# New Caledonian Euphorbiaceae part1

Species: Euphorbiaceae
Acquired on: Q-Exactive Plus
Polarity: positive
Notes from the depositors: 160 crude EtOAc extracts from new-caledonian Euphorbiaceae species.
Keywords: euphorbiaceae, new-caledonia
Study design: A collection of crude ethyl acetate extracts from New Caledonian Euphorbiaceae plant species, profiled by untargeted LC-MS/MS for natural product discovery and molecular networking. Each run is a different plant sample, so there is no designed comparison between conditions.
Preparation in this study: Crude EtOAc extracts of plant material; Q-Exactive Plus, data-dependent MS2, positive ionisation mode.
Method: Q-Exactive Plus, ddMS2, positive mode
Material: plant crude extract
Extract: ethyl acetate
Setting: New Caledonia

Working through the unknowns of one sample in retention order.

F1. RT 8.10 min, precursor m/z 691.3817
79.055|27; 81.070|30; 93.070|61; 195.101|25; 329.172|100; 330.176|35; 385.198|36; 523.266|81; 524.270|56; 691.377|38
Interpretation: Small ions: 93.070 C7H9+, 81.070 C6H9+, 79.055 C6H7+.

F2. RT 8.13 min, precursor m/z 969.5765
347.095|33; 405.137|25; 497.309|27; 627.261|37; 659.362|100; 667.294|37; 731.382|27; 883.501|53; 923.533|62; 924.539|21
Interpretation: No annotation.

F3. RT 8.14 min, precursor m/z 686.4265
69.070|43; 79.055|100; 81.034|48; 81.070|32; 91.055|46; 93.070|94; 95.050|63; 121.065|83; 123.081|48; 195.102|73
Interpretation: Small ions: 123.081 C8H11O+, 121.065 C8H9O+, 95.050 C6H7O+, 93.070 C7H9+, 91.055 C7H7+, 81.070 C6H9+, 81.034 C5H5O+, 79.055 C6H7+, 69.070 C5H9+. Possible markers: 91.055 (benzyl or tropylium).
